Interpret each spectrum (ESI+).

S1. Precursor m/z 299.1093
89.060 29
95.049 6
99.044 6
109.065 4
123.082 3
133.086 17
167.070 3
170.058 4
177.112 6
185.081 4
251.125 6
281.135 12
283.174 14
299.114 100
Ion formula probably C14H19O7+. A better scan would help confirm this. It comes off at 93 s.

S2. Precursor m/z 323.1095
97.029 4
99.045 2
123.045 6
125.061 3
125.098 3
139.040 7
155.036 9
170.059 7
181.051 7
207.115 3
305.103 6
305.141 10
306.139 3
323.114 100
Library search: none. Formula: undetermined. Low-mass fragments fit 125.061 C7H9O2+. It comes off at 88 s.

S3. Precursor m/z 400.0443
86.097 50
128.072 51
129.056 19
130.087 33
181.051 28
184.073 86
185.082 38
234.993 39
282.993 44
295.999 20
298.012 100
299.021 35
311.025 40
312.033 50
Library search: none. Formula: undetermined. Low-mass fragments fit 128.072 C6H10NO2+, 86.097 C5H12N+. It comes off at 97 s.

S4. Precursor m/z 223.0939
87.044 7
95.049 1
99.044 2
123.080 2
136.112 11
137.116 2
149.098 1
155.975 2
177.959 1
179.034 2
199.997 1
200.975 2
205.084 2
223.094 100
Assigned ions: 205.084 C10H14NaO3+, 87.044 C4H7O2+. Likely formula C10H16O4 ([M+Na]+, ion C10H16NaO4+). It comes off at 86 s.

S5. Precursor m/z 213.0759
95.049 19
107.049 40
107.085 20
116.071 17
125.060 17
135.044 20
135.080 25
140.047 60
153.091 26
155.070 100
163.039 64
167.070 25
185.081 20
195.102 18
[M+H]+ of C10H12O5; best candidate, uncertain: Danielone, COc1cc(C(=O)CO)cc(OC)c1O. It comes off at 94 s.
Ranked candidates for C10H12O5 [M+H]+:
  Danielone, COc1cc(C(=O)CO)cc(OC)c1O (63%)
  something else (37%)

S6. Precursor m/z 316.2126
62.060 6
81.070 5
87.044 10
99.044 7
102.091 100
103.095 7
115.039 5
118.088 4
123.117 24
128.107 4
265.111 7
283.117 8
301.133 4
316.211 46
Main product ions: 123.117 C9H15+, 102.091 C5H12NO+, 99.044 C5H7O2+, 87.044 C4H7O2+. Ion formula probably C16H30NO5+. It comes off at 87 s.
Ranked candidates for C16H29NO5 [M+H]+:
  COC(=O)CCC(=O)OCCN1C(C)(C)CC(O)CC1(C)C (22%)
  CC1(C)CC(OC(=O)CCCC(=O)O)CC(C)(C)N1CCO (in silico) (9%)
  C=C(CC(=O)OC)OOCCN1C(C)(C)CC(O)CC1(C)C (6%)
  something else (63%)

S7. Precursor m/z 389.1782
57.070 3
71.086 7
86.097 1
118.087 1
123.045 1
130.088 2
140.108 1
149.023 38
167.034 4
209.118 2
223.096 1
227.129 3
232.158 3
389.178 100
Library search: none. Formula: undetermined. Low-mass fragments fit 71.086 C5H11+, 57.070 C4H9+. It comes off at 87 s.

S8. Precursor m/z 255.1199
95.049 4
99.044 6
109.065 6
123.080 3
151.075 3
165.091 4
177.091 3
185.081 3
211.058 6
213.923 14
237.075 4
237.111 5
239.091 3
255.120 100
Ion formula probably C11H20NaO5+. A better scan would help confirm this. It comes off at 93 s.

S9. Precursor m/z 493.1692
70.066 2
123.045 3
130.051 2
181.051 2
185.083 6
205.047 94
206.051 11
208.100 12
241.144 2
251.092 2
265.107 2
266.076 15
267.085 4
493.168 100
Likely formula C22H30O11 ([M+Na]+, ion C22H30NaO11+). A better scan would help confirm this. It comes off at 96 s.
Ranked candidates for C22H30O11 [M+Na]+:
  COc1cc(C(O)C(CO)Oc2c(OC)cc(C(O)C(O)CO)cc2OC)cc(OC)c1O (in silico) (16%)
  something else (84%)

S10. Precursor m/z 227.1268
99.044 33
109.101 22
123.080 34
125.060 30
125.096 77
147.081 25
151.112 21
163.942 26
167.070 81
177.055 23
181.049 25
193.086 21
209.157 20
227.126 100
Ion formula probably C12H19O4+. A better scan would help confirm this. It comes off at 91 s.

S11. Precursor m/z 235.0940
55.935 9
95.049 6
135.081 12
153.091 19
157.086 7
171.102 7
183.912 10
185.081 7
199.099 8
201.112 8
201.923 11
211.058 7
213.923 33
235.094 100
Ion formula probably C13H15O4+. May be an in-source fragment. It comes off at 92 s.

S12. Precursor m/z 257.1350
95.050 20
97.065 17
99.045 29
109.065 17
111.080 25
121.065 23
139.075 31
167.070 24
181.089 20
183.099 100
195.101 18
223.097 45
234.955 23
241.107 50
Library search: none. Formula: undetermined. It comes off at 86 s.

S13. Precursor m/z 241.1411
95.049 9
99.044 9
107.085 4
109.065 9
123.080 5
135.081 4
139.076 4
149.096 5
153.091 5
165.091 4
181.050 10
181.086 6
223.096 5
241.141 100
Ion formula probably C13H21O4+. A better scan would help confirm this. It comes off at 97 s.
Ranked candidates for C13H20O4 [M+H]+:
  tridecane-2,5,8,11-tetrone, CCC(=O)CCC(=O)CCC(=O)CCC(C)=O (8%)
  tridecane-2,5,8,12-tetrone, CC(=O)CCCC(=O)CCC(=O)CCC(C)=O (5%)
  tridecane-2,5,9,12-tetrone, CC(=O)CCC(=O)CCCC(=O)CCC(C)=O (5%)
  something else (82%)

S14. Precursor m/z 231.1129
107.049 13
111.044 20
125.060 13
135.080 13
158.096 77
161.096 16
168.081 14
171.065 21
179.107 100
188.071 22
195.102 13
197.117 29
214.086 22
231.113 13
Assigned ions: 214.086 C13H12NO2+, 188.071 C11H10NO2+, 158.096 C11H12N+. Ion formula C13H15N2O2+; adduct and structure open. It comes off at 89 s.

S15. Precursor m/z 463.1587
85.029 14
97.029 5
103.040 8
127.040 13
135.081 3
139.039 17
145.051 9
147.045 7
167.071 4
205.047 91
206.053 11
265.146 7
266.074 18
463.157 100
Likely formula C21H28O10 ([M+Na]+, ion C21H28NaO10+). A better scan would help confirm this. It comes off at 89 s.
Ranked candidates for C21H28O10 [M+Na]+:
  COc1cc(C(O)C(CO)Oc2c(OC)cc(C(O)C(O)CO)cc2OC)ccc1O (17%)
  something else (83%)

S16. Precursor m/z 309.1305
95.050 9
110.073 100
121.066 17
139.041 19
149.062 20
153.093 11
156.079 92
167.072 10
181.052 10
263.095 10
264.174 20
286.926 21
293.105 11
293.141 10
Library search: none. Formula: undetermined. It comes off at 88 s.

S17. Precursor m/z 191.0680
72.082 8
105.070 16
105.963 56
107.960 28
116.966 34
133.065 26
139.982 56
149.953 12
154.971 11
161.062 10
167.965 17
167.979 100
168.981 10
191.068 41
Ion formula probably C11H11O3+. The call may need more than this one scan. Some main peaks are unassigned, so the spectrum may be mixed. It comes off at 88 s.

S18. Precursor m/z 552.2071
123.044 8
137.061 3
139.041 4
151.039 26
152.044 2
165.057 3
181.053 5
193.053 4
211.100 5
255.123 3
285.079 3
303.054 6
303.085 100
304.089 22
Main product ions: 303.085 C16H15O6+, 151.039 C8H7O3+. Ion formula probably C26H34NO12+. It comes off at 92 s.

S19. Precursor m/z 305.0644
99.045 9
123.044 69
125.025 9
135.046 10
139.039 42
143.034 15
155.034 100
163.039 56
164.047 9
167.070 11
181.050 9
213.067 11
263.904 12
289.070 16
Ion formula probably C15H13O7+. A better scan would help confirm this. It comes off at 84 s.

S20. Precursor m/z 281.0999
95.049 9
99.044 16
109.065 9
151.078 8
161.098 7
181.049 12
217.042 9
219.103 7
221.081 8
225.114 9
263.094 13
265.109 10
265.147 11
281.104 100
Ion formula probably C14H17O6+. A better scan would help confirm this. It comes off at 95 s.

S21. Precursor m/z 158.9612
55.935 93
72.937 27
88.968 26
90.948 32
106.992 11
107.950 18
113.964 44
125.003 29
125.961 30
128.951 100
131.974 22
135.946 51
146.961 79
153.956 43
Reads as inorganic or metal-containing ion. It comes off at 90 s.

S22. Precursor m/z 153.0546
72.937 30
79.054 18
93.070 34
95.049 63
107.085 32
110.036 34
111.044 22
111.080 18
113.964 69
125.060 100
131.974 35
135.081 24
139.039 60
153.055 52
Fragment formulas: 139.039 C7H7O3+, 125.060 C7H9O2+, 95.049 C6H7O+. Likely formula C8H8O3 ([M+H]+, ion C8H9O3+). It comes off at 95 s.

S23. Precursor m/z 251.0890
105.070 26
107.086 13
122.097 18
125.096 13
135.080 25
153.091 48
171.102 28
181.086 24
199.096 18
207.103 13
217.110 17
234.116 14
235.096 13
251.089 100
Fragment formulas: 199.096 C10H15O4+, 181.086 C10H13O3+, 171.102 C9H15O3+, 153.091 C9H13O2+, 107.086 C8H11+, 105.070 C8H9+. Ion formula probably C11H16NaO5+. It comes off at 93 s.

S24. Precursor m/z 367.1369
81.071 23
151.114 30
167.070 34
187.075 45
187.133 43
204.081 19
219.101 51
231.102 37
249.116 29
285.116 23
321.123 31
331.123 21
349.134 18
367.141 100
Ion formula probably C18H23O8+. A better scan would help confirm this. It comes off at 87 s.

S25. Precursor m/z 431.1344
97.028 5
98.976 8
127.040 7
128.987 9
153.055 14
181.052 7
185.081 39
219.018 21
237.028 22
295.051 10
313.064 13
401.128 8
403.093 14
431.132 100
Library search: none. Formula: undetermined. It comes off at 95 s.

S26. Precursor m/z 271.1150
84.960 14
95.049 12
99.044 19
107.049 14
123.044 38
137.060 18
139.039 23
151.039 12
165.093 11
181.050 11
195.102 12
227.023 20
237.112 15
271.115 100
Ion formula probably C11H20NaO6+. The call may need more than this one scan. It comes off at 84 s.

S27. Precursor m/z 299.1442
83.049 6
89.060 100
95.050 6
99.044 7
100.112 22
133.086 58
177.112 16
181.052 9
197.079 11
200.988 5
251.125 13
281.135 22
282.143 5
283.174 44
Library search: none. Formula: undetermined. Losses from the precursor: H2O to 281.135. Low-mass fragments fit 100.112 C6H14N+, 89.060 C4H9O2+. It comes off at 84 s.

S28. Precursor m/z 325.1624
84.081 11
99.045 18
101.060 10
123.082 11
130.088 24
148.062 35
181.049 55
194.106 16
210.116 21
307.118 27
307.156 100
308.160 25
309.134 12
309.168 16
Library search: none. Formula: undetermined. Low-mass fragments fit 130.088 C6H12NO2+, 84.081 C5H10N+. It comes off at 94 s.

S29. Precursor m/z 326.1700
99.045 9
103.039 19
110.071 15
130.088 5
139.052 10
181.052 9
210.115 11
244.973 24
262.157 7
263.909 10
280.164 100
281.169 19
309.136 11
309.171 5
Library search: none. Tentative formulas, best first: C15H24N3O5+, score 0.50. Losses from the precursor: CH2O2 to 280.164. Low-mass fragments fit 103.039 C4H7O3+. It comes off at 88 s.

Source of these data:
Source: Homo sapiens
Mass spectrometer: Q Exactive
Preparation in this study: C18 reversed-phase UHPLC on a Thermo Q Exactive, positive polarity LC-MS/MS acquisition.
Method: C18 RP-UHPLC, positive mode, Q Exactive
Material: feces
Project: ONR HumanStudy
Tags: Sleep
Accession: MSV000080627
